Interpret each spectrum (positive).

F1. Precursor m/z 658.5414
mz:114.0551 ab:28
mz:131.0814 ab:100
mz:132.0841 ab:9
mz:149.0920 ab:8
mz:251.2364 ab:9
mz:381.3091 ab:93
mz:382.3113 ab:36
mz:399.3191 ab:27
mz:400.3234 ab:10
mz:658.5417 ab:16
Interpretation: Tentative composition C37H73N2O7+. What was isolated is the M+1 isotope of that ion. (p = 0.78). It comes off at 10.2 min.

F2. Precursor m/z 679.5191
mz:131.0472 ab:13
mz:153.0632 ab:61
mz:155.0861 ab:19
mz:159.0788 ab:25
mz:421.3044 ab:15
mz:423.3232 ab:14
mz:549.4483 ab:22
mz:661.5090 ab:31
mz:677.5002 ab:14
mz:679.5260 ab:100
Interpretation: Mass differences fit H2O to 661.5090. It comes off at 10.0 min.

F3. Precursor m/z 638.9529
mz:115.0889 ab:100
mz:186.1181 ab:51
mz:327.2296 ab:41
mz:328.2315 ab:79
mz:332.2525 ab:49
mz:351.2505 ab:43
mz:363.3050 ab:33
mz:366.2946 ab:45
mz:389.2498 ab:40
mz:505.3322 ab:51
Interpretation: Not annotated. It comes off at 8.5 min.

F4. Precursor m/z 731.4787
mz:109.0981 ab:10
mz:111.1164 ab:9 = C8H15+
mz:115.0754 ab:9 = C6H11O2+
mz:195.0023 ab:100 = C3H9NaO6P+
mz:196.0026 ab:7
mz:537.4838 ab:10
mz:538.4882 ab:11
mz:591.5309 ab:61
mz:592.5352 ab:30
mz:731.4775 ab:23 = precursor
Interpretation: Tentative composition C37H73NaO10P+. (p = 0.58). It comes off at 8.9 min.

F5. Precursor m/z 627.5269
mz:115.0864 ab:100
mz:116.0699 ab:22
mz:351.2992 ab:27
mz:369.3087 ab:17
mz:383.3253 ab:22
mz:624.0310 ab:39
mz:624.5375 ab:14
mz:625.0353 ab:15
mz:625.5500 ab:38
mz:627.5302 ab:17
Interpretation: Low-mass fragments fit 116.0699 C5H10NO2+, 115.0864 C5H11N2O+. It comes off at 9.8 min.

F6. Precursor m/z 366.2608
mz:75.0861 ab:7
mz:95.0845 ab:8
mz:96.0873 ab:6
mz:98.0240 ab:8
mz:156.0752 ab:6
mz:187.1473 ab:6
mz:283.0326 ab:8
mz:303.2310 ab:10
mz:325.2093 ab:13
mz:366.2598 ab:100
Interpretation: Ion formula C19H37NNaO4+; adduct and structure open. This ion alone may not settle the call. It comes off at 7.1 min.

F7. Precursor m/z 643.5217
mz:114.0543 ab:21 = C5H8NO2+
mz:115.0861 ab:27 = C5H11N2O+
mz:131.0810 ab:100 = C5H11N2O2+
mz:132.0809 ab:11 = C9H10N+
mz:349.2824 ab:11
mz:367.2937 ab:64 = C21H39N2O3+
mz:368.2953 ab:24
mz:385.3012 ab:30
mz:641.5367 ab:15
mz:643.5226 ab:23 = precursor
Interpretation: Likely formula C36H70N2O7 ([M+H]+, ion C36H71N2O7+). (p = 0.84). It comes off at 8.9 min.

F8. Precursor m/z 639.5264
mz:115.0866 ab:100 = C5H11N2O+
mz:116.0706 ab:20 = C5H10NO2+
mz:131.0818 ab:71 = C5H11N2O2+
mz:363.2979 ab:46
mz:364.2844 ab:31 = C22H38NO3+
mz:365.3115 ab:18
mz:367.2929 ab:43 = C21H39N2O3+
mz:381.3091 ab:40 = C22H41N2O3+
mz:383.3257 ab:21 = C22H43N2O3+
mz:639.5269 ab:36 = precursor
Interpretation: Likely formula C37H70N2O6 ([M+H]+, ion C37H71N2O6+). Class: Carboxylic acids and derivatives. This scan alone may not settle the call. (p = 0.87). It comes off at 9.0 min.

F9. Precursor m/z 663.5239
mz:114.0561 ab:18 = C5H8NO2+
mz:131.0817 ab:41
mz:137.0675 ab:73 = C5H10N2NaO+
mz:383.3162 ab:17
mz:403.2931 ab:26 = C22H40N2NaO3+
mz:405.3034 ab:29
mz:549.4484 ab:26
mz:622.0261 ab:41
mz:661.5060 ab:32
mz:663.5219 ab:100 = precursor
Interpretation: Likely formula C37H72N2O6 ([M+Na]+, ion C37H72N2NaO6+). This ion alone may not settle the call. (p = 0.83). It comes off at 9.2 min.

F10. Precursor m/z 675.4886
mz:128.0306 ab:4 = C3H7NNaO3+
mz:346.2336 ab:4 = C19H33NNaO3+
mz:433.2661 ab:12 = C22H38N2NaO5+
mz:434.2698 ab:4
mz:570.4464 ab:3
mz:588.4567 ab:10
mz:589.4629 ab:4
mz:590.4714 ab:2
mz:657.4773 ab:3 = C37H66N2NaO6+
mz:675.4892 ab:100 = precursor
Interpretation: Likely formula C37H68N2O7 ([M+Na]+, ion C37H68N2NaO7+). This ion alone may not settle the call. (p = 0.82). It comes off at 10.2 min.

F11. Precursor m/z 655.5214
mz:114.0545 ab:15 = C5H8NO2+
mz:115.0846 ab:13
mz:131.0819 ab:100 = C5H11N2O2+
mz:157.0612 ab:12 = C6H9N2O3+
mz:327.2287 ab:33
mz:379.2975 ab:36 = C22H39N2O3+
mz:380.2907 ab:24
mz:381.3035 ab:12 = C23H41O4+
mz:397.3005 ab:20
mz:655.5248 ab:27 = precursor
Interpretation: Likely formula C37H70N2O7 ([M+H]+, ion C37H71N2O7+). This scan alone may not settle the call. (p = 0.85). It comes off at 8.6 min.

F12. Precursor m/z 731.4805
mz:123.1180 ab:5 = C9H15+
mz:176.9973 ab:6
mz:195.0028 ab:100 = C3H9NaO6P+
mz:196.0065 ab:5
mz:537.4846 ab:15
mz:538.4944 ab:8
mz:559.4716 ab:7
mz:591.5343 ab:29 = C36H72NaO4+
mz:592.5357 ab:11
mz:731.4818 ab:15 = precursor
Interpretation: Tentative composition C37H73NaO10P+. (p = 0.63). It comes off at 8.4 min.

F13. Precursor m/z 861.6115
mz:145.0588 ab:34
mz:163.0718 ab:25 = C5H11N2O4+
mz:280.2655 ab:37 = C18H34NO+
mz:313.2724 ab:25 = C19H37O3+
mz:326.2683 ab:100 = C19H36NO3+
mz:327.2704 ab:42
mz:395.2877 ab:27
mz:413.2982 ab:88
mz:431.3079 ab:33
mz:527.3153 ab:34 = C23H47N2O11+
Interpretation: Ion formula C44H85N4O12+; adduct and structure open. This scan alone may not settle the call. (p = 0.96). It comes off at 6.6 min.

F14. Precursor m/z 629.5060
mz:114.0549 ab:23 = C5H8NO2+
mz:131.0815 ab:100 = C5H11N2O2+
mz:132.0648 ab:13 = C5H10NO3+
mz:327.2294 ab:21
mz:336.2543 ab:12 = C20H34NO3+
mz:353.2781 ab:82 = C20H37N2O3+
mz:354.2812 ab:35
mz:371.2902 ab:31 = C20H39N2O4+
mz:372.2928 ab:14
mz:629.5067 ab:31 = precursor
Interpretation: Likely formula C35H68N2O7 ([M+H]+, ion C35H69N2O7+). (p = 0.74). It comes off at 8.4 min.

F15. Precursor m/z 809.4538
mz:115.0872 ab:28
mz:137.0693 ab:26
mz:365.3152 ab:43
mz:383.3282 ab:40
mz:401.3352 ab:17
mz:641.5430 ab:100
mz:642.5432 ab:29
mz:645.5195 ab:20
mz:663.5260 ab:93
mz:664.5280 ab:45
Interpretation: Low-mass fragments fit 115.0872 C5H11N2O+. It comes off at 10.0 min.

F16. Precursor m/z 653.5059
mz:106.0493 ab:23 = C3H8NO3+
mz:114.0541 ab:29 = C5H8NO2+
mz:131.0815 ab:96 = C5H11N2O2+
mz:145.0604 ab:35 = C5H9N2O3+
mz:278.2462 ab:72 = C18H32NO+
mz:279.2503 ab:26
mz:306.2415 ab:52 = C19H32NO2+
mz:324.2511 ab:26 = C19H34NO3+
mz:381.3087 ab:100 = C22H41N2O3+
mz:399.3190 ab:39 = C22H43N2O4+
Interpretation: Likely formula C37H68N2O7 ([M+H]+, ion C37H69N2O7+). Class: Carboxylic acids and derivatives. (p = 0.85). It comes off at 10.1 min.
Possible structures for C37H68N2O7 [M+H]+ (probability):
CCCCCCCC=CC(CCCCCCC(=O)NCC(=O)NC(CO)C(=O)O)OC(=O)CCCCCCCCCCCCCC 0.10
none of these 0.90

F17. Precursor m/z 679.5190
mz:131.0874 ab:12 = C10H11+
mz:153.0636 ab:45 = C5H10N2NaO2+
mz:403.2942 ab:13 = C22H40N2NaO3+
mz:535.4713 ab:14
mz:537.4880 ab:15
mz:538.4875 ab:17 = C33H64NO4+
mz:549.4498 ab:16
mz:661.5079 ab:23 = C37H70N2NaO6+
mz:677.4995 ab:24
mz:679.5174 ab:100 = precursor
Interpretation: Tentative composition C37H72N2NaO7+. This ion alone may not settle the call. (p = 0.71). It comes off at 9.2 min.

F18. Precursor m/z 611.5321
mz:115.0876 ab:79 = C5H11N2O+
mz:116.0713 ab:67 = C5H10NO2+
mz:131.0506 ab:31 = C9H7O+
mz:351.2967 ab:91 = C21H39N2O2+
mz:352.2836 ab:25 = C21H38NO3+
mz:352.2942 ab:33
mz:369.3085 ab:100 = C21H41N2O3+
mz:383.3247 ab:26 = C22H43N2O3+
mz:387.3167 ab:33
mz:611.5296 ab:65 = precursor
Interpretation: Likely formula C36H70N2O5 ([M+H]+, ion C36H71N2O5+). Class: Carboxylic acids and derivatives. (p = 0.75). It comes off at 9.5 min.
Possible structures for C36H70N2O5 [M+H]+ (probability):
NAOrn 15:0/16:0, CCCCCCCCCCCCCCC(=O)OC(CCCCCCCC)CCCCCCC(=O)NC(CCCN)C(=O)O 0.20
CCCCCCCCCCCCCC(=O)OC(CCCCCCCC)CCCCCCCC(=O)NC(CCCN)C(=O)O 0.16
5-amino-2-(9-decanoyloxyhenicosanoylamino)pentanoic acid, CCCCCCCCCCCCC(CCCCCCCC(=O)NC(CCCN)C(=O)O)OC(=O)CCCCCCCCC 0.03
none of these 0.61

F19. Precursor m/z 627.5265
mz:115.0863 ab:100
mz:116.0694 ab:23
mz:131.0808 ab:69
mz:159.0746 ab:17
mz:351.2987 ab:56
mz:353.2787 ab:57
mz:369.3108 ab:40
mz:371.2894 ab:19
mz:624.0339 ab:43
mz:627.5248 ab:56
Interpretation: Low-mass fragments fit 116.0694 C5H10NO2+, 115.0863 C5H11N2O+. It comes off at 8.8 min.

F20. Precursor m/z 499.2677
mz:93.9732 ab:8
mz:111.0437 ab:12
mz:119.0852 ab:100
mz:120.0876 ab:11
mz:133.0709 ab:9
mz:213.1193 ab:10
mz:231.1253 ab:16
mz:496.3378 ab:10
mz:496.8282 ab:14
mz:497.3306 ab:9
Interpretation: No confident match or formula. It comes off at 7.2 min.

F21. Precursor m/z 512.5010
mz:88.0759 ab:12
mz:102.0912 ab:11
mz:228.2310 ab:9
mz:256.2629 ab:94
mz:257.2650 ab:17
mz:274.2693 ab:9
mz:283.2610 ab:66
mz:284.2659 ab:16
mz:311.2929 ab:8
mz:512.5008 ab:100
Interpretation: Ranked ion formulas (unconfirmed): C32H66NO3+, score 0.51. Under C32H66NO3+: main product ions: 311.2929 C20H39O2+, 283.2610 C18H35O2+, 256.2629 C16H34NO+, 228.2310 C14H30NO+, 102.0912 C5H12NO+, 88.0759 C4H10NO+. It comes off at 9.6 min.

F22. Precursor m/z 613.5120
mz:115.0860 ab:100 = C5H11N2O+
mz:159.0742 ab:19
mz:319.2710 ab:20
mz:327.2249 ab:24 = C17H31N2O4+
mz:337.2829 ab:26 = C20H37N2O2+
mz:338.2686 ab:55 = C20H36NO3+
mz:355.2913 ab:36
mz:356.3093 ab:20
mz:611.9016 ab:33
mz:613.5121 ab:42 = precursor
Interpretation: Likely formula C35H68N2O6 ([M+H]+, ion C35H69N2O6+). Class: Carboxylic acids and derivatives. This scan alone may not settle the call. (p = 0.92). It comes off at 8.4 min.
Possible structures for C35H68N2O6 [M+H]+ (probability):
CC(C)CCCCCCCCCC(O)CC(=O)OC(CCCCCCCCCC(C)C)CC(=O)NC(CCCN)C(=O)O (in silico) 0.12
none of these 0.88

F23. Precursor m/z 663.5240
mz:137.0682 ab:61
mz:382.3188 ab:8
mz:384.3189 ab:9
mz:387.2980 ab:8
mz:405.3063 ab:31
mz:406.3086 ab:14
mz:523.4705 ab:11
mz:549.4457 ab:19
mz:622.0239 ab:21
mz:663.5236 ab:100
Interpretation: Unassigned. It comes off at 9.8 min.

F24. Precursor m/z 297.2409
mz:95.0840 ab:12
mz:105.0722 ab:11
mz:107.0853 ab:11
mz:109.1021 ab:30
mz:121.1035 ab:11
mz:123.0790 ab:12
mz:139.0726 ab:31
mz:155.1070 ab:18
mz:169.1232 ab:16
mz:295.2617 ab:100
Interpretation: Tentative composition C18H33O3+. This ion alone may not settle the call. Some main peaks are unassigned, so the spectrum may be mixed. It comes off at 7.8 min.

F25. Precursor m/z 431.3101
mz:97.1028 ab:21 = C7H13+
mz:106.0507 ab:100 = C3H8NO3+
mz:116.0339 ab:29 = C4H6NO3+
mz:145.0609 ab:100 = C5H9N2O3+
mz:163.0731 ab:24 = C5H11N2O4+
mz:233.2258 ab:21 = C17H29+
mz:251.2370 ab:36 = C17H31O+
mz:280.2631 ab:74 = C18H34NO+
mz:326.2666 ab:25 = C19H36NO3+
mz:413.2964 ab:35 = C22H41N2O5+
Interpretation: Tentatively N-3-hydroxy-13-methyl-hexadecanoyl glycyl-serine, CC(C)CCCCCCCCCCCC(O)CC(=O)NCC(=O)NC(CO)C(=O)O or a related isomer (C22H42N2O6, [M+H]+). (p = 0.62). It comes off at 6.6 min.
Possible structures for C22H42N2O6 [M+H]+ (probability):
N-3-hydroxy-13-methyl-hexadecanoyl glycyl-serine, CC(C)CCCCCCCCCCCC(O)CC(=O)NCC(=O)NC(CO)C(=O)O 0.62
CCCCCCCCCCCCCCC(O)CC(=O)NCC(=O)NC(CO)C(=O)O (in silico) 0.04
none of these 0.34

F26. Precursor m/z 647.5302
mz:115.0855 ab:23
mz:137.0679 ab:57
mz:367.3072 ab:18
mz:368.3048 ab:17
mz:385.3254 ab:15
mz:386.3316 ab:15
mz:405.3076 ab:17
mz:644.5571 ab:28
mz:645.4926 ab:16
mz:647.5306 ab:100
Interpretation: Low-mass fragments fit 115.0855 C5H11N2O+. It comes off at 9.9 min.

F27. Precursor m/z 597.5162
mz:115.0864 ab:100 = C5H11N2O+
mz:116.0714 ab:20 = C5H10NO2+
mz:319.2737 ab:18 = C20H35N2O+
mz:337.2840 ab:61 = C20H37N2O2+
mz:338.2676 ab:40 = C20H36NO3+
mz:355.2936 ab:42 = C20H39N2O3+
mz:356.2979 ab:15
mz:357.3104 ab:23 = C20H41N2O3+
mz:373.3039 ab:16 = C20H41N2O4+
mz:597.5192 ab:34 = precursor
Interpretation: Likely formula C35H68N2O5 ([M+H]+, ion C35H69N2O5+). (p = 0.95). It comes off at 9.1 min.
Possible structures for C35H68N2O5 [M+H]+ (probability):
CCCCCCCCCCCCC(CC(=O)NC(CCCN)C(=O)O)OC(=O)CCCCCCCCCCCC(C)C (in silico) 0.07
CC(C)CCCCCCCCCCCC(=O)OC(CCCCCCCCCC(C)C)CC(=O)NC(CCCN)C(=O)O (in silico) 0.05
none of these 0.88

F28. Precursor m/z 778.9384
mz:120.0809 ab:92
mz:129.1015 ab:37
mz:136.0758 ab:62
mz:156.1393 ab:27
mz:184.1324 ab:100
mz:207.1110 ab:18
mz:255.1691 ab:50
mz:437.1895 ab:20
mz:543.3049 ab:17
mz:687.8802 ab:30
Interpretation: Mass differences fit C3H9NO2 to 687.8802. It comes off at 6.4 min.

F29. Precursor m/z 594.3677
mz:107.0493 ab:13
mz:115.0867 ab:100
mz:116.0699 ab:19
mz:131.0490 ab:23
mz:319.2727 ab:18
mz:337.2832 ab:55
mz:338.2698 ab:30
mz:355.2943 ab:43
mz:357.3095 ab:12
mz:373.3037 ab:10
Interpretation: Low-mass fragments fit 116.0699 C5H10NO2+, 115.0867 C5H11N2O+. It comes off at 9.4 min.

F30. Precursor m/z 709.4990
mz:109.1004 ab:11 = C8H13+
mz:111.1158 ab:8 = C8H15+
mz:137.1358 ab:10
mz:229.0439 ab:9
mz:299.2576 ab:13 = C18H35O3+
mz:313.2716 ab:17 = C19H37O3+
mz:537.4848 ab:100
mz:538.4879 ab:57
mz:565.5215 ab:10 = C36H69O4+
mz:566.5150 ab:8
Interpretation: Likely formula C37H73O10P ([M+H]+, ion C37H74O10P+). (p = 0.75). It comes off at 9.1 min.

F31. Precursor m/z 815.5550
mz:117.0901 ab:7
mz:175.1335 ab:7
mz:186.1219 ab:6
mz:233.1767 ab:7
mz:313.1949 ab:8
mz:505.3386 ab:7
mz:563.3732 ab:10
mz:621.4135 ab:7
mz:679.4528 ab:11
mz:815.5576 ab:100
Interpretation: No annotation. It comes off at 9.9 min.

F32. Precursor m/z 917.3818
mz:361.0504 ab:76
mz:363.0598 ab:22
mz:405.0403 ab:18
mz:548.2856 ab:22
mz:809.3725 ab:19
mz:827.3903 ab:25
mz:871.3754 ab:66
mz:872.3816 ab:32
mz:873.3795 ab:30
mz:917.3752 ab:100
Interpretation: Mass differences fit CH2O2 to 871.3754. It comes off at 6.9 min.

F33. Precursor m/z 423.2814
mz:111.0259 ab:10
mz:114.0921 ab:10 = C6H12NO+
mz:155.0413 ab:58 = C4H8N2NaO3+
mz:179.0363 ab:18
mz:180.0388 ab:19
mz:244.1802 ab:10
mz:325.2742 ab:13
mz:334.2676 ab:14
mz:406.2526 ab:38 = C21H37NNaO5+
mz:423.2828 ab:100 = precursor
Interpretation: Tentative composition C21H40N2NaO5+. This scan alone may not settle the call. (p = 0.70). It comes off at 6.7 min.
Possible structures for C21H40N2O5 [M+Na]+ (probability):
CCCCCCCCCCCCCCC(O)CC(=O)NC(CC(N)=O)C(=O)O (in silico) 0.13
none of these 0.87

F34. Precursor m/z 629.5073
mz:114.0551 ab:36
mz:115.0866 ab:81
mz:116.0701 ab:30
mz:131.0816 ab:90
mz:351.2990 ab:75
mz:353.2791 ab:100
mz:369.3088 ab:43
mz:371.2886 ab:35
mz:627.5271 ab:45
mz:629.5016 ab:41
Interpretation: Low-mass fragments fit 116.0701 C5H10NO2+, 115.0866 C5H11N2O+. It comes off at 9.1 min.

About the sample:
Source given for the study: environmental samples
MS platform: maXis
Preparation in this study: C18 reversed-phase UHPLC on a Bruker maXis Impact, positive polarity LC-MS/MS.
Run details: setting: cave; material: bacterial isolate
Title: Cave Bacteria Metabolic Profiling
